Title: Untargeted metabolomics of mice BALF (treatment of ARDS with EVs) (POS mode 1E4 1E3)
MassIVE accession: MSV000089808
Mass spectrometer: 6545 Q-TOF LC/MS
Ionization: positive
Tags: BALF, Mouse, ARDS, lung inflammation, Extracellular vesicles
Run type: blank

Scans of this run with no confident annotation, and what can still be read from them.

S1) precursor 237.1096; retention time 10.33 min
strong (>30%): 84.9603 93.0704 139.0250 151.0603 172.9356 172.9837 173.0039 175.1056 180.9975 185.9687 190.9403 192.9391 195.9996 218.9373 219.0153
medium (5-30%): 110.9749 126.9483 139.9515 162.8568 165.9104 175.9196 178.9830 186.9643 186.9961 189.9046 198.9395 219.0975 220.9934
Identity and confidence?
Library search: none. No confident formula. Neutral losses: H2O to 219.0975.

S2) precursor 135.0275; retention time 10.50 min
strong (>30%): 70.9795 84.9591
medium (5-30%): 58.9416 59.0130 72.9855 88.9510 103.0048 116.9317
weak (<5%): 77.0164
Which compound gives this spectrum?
Reads as inorganic or metal-containing ion. (p = 0.80)

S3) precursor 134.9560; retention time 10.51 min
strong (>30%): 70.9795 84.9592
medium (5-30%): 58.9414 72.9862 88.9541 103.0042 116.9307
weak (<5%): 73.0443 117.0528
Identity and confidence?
Reads as inorganic or metal-containing ion. (p = 0.80)

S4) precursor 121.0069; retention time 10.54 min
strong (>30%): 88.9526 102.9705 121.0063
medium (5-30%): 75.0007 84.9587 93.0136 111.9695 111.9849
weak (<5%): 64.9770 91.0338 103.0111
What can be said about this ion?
Reads as inorganic or metal-containing ion. (p = 0.80)

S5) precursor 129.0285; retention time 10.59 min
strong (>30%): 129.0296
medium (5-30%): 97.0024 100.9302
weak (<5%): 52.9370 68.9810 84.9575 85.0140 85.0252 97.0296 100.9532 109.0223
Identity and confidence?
Reads as inorganic or metal-containing ion. (p = 0.80)

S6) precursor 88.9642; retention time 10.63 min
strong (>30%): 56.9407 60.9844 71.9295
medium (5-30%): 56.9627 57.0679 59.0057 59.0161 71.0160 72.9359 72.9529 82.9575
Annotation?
Reads as inorganic or metal-containing ion. (p = 0.80)

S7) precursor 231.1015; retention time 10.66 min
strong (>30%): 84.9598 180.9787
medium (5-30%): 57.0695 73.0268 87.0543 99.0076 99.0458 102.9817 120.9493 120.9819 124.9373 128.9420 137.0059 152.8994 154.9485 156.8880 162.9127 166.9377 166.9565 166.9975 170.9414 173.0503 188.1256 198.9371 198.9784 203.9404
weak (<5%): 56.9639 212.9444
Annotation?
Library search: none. No confident formula.

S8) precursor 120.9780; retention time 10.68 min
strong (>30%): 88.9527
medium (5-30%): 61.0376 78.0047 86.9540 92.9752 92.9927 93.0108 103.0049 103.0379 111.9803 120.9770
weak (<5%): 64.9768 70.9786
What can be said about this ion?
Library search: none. No confident formula. Neutral losses: CH4O to 88.9527.

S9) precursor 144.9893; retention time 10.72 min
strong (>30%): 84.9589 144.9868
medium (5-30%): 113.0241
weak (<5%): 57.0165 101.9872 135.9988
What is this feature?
Reads as inorganic or metal-containing ion. (p = 0.80)

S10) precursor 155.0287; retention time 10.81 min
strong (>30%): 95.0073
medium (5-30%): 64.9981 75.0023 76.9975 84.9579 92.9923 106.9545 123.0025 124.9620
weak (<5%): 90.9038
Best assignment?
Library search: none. No confident formula. Neutral losses: CH4O to 123.0025, C2H4O2 to 95.0073.

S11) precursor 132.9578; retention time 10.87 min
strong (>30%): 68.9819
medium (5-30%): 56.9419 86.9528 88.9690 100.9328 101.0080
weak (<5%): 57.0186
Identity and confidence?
Reads as inorganic or metal-containing ion. (p = 0.80)

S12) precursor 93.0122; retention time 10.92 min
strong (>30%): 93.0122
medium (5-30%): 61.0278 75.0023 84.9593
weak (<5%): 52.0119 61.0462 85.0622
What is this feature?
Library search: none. No confident formula. Neutral losses: H2O to 75.0023.

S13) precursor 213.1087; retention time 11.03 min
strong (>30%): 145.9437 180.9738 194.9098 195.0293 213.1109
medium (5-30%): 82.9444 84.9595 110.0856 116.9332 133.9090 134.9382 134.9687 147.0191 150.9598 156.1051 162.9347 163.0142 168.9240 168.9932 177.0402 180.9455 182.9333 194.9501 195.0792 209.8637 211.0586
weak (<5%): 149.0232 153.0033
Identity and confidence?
Ion formula probably C9H18NaO4+. Another ion of the same compound would help confirm this. Some main peaks are unassigned, so the spectrum may be mixed.

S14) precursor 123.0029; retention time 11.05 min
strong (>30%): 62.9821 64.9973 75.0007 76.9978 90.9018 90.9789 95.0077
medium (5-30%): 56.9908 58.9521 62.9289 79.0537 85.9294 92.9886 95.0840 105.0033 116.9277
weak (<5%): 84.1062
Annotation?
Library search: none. No confident formula. Neutral losses: CO to 95.0077, CH2O2 to 76.9978, C2H4O2 to 62.9821.

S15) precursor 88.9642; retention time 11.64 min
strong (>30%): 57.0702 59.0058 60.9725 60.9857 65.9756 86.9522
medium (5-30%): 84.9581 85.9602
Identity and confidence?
Reads as inorganic or metal-containing ion. (p = 0.80)

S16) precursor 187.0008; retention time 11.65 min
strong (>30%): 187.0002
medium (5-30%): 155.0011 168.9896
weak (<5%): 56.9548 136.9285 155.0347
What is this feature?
Ion formula C3H8O7P+; adduct and structure open.

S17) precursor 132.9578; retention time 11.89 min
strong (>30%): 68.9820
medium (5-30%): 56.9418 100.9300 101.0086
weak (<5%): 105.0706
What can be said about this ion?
Reads as inorganic or metal-containing ion. (p = 0.80)

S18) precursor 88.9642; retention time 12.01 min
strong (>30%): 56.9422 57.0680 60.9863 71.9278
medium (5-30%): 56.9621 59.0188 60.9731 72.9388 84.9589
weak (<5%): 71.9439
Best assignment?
Reads as inorganic or metal-containing ion. (p = 0.80)

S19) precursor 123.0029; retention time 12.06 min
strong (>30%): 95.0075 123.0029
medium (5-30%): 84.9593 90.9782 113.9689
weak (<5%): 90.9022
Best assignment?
Reads as inorganic or metal-containing ion. (p = 0.80)
